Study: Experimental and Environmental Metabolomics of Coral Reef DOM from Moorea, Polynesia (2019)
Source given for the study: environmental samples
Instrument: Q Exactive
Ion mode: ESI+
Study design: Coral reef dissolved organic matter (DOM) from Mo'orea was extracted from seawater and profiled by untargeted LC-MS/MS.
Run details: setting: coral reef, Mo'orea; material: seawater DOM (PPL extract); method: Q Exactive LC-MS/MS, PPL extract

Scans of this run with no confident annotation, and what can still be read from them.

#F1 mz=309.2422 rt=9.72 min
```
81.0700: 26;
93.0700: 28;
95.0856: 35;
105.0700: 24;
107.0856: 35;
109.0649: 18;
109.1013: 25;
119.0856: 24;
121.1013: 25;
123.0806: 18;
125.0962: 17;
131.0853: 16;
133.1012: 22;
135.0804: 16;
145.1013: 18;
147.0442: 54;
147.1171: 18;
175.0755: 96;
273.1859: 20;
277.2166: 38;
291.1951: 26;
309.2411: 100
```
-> The ion is C19H33O3+. (p = 1.00).
Peak assignments: 309.2411 C19H33O3+ precursor; 277.2166 C18H29O2+ loss of CH4O; 147.1171 C11H15+; 145.1013 C11H13+; 135.0804 C9H11O+; 133.1012 C10H13+; 131.0853 C10H11+; 125.0962 C8H13O+; 123.0806 C8H11O+; 121.1013 C9H13+; 119.0856 C9H11+; 109.1013 C8H13+; 109.0649 C7H9O+; 107.0856 C8H11+; 105.0700 C8H9+; 95.0856 C7H11+; 93.0700 C7H9+; 81.0700 C6H9+

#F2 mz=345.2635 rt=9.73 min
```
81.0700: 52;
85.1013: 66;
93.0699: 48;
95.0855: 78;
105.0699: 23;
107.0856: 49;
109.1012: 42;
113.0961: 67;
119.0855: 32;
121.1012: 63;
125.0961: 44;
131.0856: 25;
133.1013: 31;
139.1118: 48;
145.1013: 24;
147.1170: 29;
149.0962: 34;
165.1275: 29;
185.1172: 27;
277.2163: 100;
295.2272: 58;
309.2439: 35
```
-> Tentatively the lipid FA 18:1;O3 methyl ester (C19H36O5, [M+H]+). (p = 0.53).
Peak assignments: 295.2272 C18H31O3+ loss of CH6O2; 277.2163 C18H29O2+ loss of CH8O3; 185.1172 C10H17O3+; 165.1275 C11H17O+; 149.0962 C10H13O+; 147.1170 C11H15+; 145.1013 C11H13+; 139.1118 C9H15O+; 133.1013 C10H13+; 131.0856 C10H11+; 125.0961 C8H13O+; 121.1012 C9H13+; 119.0855 C9H11+; 113.0961 C7H13O+; 109.1012 C8H13+; 107.0856 C8H11+; 105.0699 C8H9+; 95.0855 C7H11+; 93.0699 C7H9+; 85.1013 C6H13+; 81.0700 C6H9+

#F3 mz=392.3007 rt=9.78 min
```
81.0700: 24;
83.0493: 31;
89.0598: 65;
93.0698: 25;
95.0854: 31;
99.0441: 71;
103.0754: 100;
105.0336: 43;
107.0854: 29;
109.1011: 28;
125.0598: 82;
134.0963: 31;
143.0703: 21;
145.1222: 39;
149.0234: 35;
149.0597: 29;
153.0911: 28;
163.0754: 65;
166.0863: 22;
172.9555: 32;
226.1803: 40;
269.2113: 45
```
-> Ion formula probably C20H42NO6+. A better scan would help confirm this. (p = 0.74).
Peak assignments: 166.0863 C9H12NO2+; 163.0754 C10H11O2+; 153.0911 C9H13O2+; 149.0597 C9H9O2+; 145.1222 C8H17O2+; 143.0703 C7H11O3+; 125.0598 C7H9O2+; 109.1011 C8H13+; 107.0854 C8H11+; 105.0336 C7H5O+; 103.0754 C5H11O2+; 99.0441 C5H7O2+; 95.0854 C7H11+; 93.0698 C7H9+; 89.0598 C4H9O2+; 83.0493 C5H7O+; 81.0700 C6H9+

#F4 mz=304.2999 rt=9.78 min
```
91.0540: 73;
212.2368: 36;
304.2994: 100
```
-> [M]+ of C21H38N: Benzododecinium, CCCCCCCCCCCC[N+](C)(C)Cc1ccccc1, or an isomer much like it. Class: Benzene and substituted derivatives. (p = 0.97).
Chance of each structure for C21H38N [M]+: Benzododecinium, CCCCCCCCCCCC[N+](C)(C)Cc1ccccc1 0.97; something else 0.03
Peak assignments: 304.2994 C21H38N+ precursor; 212.2368 C14H30N+ loss of C7H8; 91.0540 C7H7+

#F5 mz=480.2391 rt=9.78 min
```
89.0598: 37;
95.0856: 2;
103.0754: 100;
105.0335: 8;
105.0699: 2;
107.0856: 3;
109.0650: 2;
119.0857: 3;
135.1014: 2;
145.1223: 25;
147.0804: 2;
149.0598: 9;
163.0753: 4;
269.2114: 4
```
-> Small ions: 145.1223 C8H17O2+, 103.0754 C5H11O2+, 89.0598 C4H9O2+. Ranked ion formulas (unconfirmed): C28H34NO6+ (score 0.19, explains 100%). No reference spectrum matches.

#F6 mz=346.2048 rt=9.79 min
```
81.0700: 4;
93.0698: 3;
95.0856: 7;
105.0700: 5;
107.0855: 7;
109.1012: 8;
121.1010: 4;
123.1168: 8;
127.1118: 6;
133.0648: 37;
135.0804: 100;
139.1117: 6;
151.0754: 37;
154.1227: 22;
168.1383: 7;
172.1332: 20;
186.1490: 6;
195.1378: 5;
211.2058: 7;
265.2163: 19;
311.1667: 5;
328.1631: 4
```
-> Ion formula probably C17H32NO4S+. A better scan would help confirm this. (p = 0.89).
Peak assignments: 311.1667 C17H27O3S+ loss of H2O + NH3; 265.2163 C17H29O2+ loss of H3NO2S; 211.2058 C14H27O+; 195.1378 C12H19O2+; 186.1490 C10H20NO2+; 172.1332 C9H18NO2+; 168.1383 C10H18NO+; 154.1227 C9H16NO+; 151.0754 C9H11O2+; 139.1117 C9H15O+; 135.0804 C9H11O+; 133.0648 C9H9O+; 127.1118 C8H15O+; 123.1168 C9H15+; 109.1012 C8H13+; 107.0855 C8H11+; 105.0700 C8H9+; 95.0856 C7H11+; 81.0700 C6H9+

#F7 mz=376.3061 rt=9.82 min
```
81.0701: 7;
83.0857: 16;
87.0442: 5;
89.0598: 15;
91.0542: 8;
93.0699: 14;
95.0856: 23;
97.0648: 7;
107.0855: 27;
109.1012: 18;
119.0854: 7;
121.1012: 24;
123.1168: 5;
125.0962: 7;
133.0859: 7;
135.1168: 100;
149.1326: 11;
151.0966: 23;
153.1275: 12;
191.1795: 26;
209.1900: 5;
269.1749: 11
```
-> C20H42NO5+; most likely C20H38O5 as [M+NH4]+. No structure assigned. (p = 0.88).
Peak assignments: 191.1795 C14H23+; 153.1275 C10H17O+; 151.0966 C6H15O4+; 149.1326 C11H17+; 135.1168 C10H15+; 125.0962 C8H13O+; 123.1168 C9H15+; 121.1012 C9H13+; 119.0854 C9H11+; 109.1012 C8H13+; 107.0855 C8H11+; 97.0648 C6H9O+; 95.0856 C7H11+; 93.0699 C7H9+; 91.0542 C7H7+; 87.0442 C4H7O2+; 83.0857 C6H11+; 81.0701 C6H9+

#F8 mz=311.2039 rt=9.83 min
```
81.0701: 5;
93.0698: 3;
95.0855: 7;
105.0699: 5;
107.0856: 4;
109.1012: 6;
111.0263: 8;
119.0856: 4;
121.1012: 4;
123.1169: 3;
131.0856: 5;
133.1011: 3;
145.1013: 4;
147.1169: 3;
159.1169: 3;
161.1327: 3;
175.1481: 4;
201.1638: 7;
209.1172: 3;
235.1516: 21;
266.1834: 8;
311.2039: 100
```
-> Mass differences fit CH3NO to 266.1834. Small ions: 161.1327 C12H17+, 147.1169 C11H15+, 133.1011 C10H13+, 123.1169 C9H15+, 121.1012 C9H13+, 119.0856 C9H11+, 109.1012 C8H13+, 107.0856 C8H11+, 105.0699 C8H9+, 95.0855 C7H11+, 93.0698 C7H9+, 81.0701 C6H9+. No formula scored well. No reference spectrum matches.

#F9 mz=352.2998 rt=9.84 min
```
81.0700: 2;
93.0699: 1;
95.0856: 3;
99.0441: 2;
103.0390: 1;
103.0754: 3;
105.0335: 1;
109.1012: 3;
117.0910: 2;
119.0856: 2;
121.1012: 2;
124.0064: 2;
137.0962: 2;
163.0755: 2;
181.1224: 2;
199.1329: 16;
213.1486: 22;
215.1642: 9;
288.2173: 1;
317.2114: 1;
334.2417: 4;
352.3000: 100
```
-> Small ions: 137.0962 C9H13O+, 121.1012 C9H13+, 119.0856 C9H11+, 117.0910 C6H13O2+, 109.1012 C8H13+, 103.0754 C5H11O2+, 103.0390 C4H7O3+, 99.0441 C5H7O2+, 95.0856 C7H11+, 93.0699 C7H9+, 81.0700 C6H9+. No formula scored well. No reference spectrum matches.

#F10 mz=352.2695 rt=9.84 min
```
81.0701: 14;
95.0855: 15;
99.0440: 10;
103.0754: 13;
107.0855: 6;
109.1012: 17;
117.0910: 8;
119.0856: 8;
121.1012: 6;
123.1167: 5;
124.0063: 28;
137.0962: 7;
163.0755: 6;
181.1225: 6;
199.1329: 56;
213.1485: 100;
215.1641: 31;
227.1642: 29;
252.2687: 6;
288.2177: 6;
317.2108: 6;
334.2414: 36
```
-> Ion formula probably C17H38NO6+. This spectrum alone may not be enough to confirm it.

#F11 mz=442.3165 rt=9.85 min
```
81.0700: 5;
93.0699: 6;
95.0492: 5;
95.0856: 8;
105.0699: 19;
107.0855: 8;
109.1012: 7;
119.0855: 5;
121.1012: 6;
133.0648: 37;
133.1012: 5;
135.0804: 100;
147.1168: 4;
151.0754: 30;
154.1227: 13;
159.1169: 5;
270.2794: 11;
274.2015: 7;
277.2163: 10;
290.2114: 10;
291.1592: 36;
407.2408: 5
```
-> C24H44NO6+; most likely C24H40O6 as [M+NH4]+. No structure assigned. A better scan would help confirm this. (p = 0.84).
Chance of each structure for C24H40O6 [M+NH4]+: muqubilone, CC(=O)CCCC(C)(C)C(=O)CCC(C)=CCCC1(C)CCC(C(C)C(=O)O)OO1 0.16; GEX1Q5, CC(=CC=CC(C)CC1(C)OC1C(C)C(O)C(C)O)C1OC(CC(=O)O)CCC1C 0.08; COC(C(C)O)C(C)C1OC1(C)CCC=CC=C(C)C1OC(CC(=O)O)CCC1C 0.05; something else 0.71
Peak assignments: 277.2163 C18H29O2+; 274.2015 C14H28NO4+; 270.2794 C17H36NO+; 159.1169 C12H15+; 154.1227 C9H16NO+; 151.0754 C9H11O2+; 147.1168 C11H15+; 135.0804 C9H11O+; 133.1012 C10H13+; 133.0648 C9H9O+; 121.1012 C9H13+; 119.0855 C9H11+; 109.1012 C8H13+; 107.0855 C8H11+; 105.0699 C8H9+; 95.0856 C7H11+; 95.0492 C6H7O+; 93.0699 C7H9+; 81.0700 C6H9+

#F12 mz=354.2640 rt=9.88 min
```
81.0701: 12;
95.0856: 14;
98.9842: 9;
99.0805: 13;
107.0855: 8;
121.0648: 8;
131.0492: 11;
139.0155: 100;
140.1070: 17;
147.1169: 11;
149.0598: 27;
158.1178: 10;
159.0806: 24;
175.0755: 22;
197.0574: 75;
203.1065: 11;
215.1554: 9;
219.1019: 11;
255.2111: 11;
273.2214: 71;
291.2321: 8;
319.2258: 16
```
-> C20H36NO4+; most likely C20H32O4 as [M+NH4]+. No structure assigned. (p = 0.92).
Peak assignments: 291.2321 C19H31O2+ loss of CH5NO2; 273.2214 C19H29O+ loss of CH7NO3; 255.2111 C19H27+ loss of CH9NO4; 175.0755 C11H11O2+; 159.0806 C11H11O+; 158.1178 C8H16NO2+; 149.0598 C9H9O2+; 147.1169 C11H15+; 131.0492 C9H7O+; 121.0648 C8H9O+; 107.0855 C8H11+; 99.0805 C6H11O+; 95.0856 C7H11+; 81.0701 C6H9+

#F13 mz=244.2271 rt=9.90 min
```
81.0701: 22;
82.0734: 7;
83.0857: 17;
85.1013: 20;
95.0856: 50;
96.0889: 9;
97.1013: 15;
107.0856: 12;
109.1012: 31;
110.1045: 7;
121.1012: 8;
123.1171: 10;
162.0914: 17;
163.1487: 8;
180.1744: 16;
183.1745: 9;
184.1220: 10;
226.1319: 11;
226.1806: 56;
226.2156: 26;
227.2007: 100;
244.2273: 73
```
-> [M+H]+ of C14H29NO2; a weak lead is N-lauroylethanolamine, CCCCCCCCCCCC(=O)NCCO or something close to it. Class: Organonitrogen compounds. (p = 0.70).
Peak assignments: 244.2273 C14H30NO2+ precursor; 227.2007 C14H27O2+ loss of NH3; 183.1745 C12H23O+ loss of C2H7NO; 180.1744 C12H22N+ loss of C2H8O2; 163.1487 C12H19+ loss of C2H11NO2; 123.1171 C9H15+; 121.1012 C9H13+; 109.1012 C8H13+; 107.0856 C8H11+; 97.1013 C7H13+; 95.0856 C7H11+; 85.1013 C6H13+; 83.0857 C6H11+; 81.0701 C6H9+

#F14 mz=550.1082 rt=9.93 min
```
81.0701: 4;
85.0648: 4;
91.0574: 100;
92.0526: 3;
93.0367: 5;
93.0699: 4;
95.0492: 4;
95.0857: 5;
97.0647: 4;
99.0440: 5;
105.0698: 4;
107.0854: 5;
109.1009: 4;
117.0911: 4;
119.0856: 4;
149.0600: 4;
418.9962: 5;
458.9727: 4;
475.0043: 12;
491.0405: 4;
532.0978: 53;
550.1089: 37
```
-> Mass differences fit H2O to 532.0978. Small ions: 107.0854 C8H11+, 95.0857 C7H11+. Ranked ion formulas (unconfirmed): C17H28NO17S+ (score 0.45, explains 83%). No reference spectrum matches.

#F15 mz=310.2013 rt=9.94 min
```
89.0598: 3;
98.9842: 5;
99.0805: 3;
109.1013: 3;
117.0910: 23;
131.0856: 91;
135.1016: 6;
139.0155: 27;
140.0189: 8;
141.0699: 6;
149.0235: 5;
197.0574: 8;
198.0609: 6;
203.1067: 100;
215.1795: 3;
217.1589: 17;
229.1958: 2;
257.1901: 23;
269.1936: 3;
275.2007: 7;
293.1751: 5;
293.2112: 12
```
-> C17H28NO4+; most likely C17H24O4 as [M+NH4]+. No structure assigned. Some main peaks are unassigned, so the spectrum may be mixed.
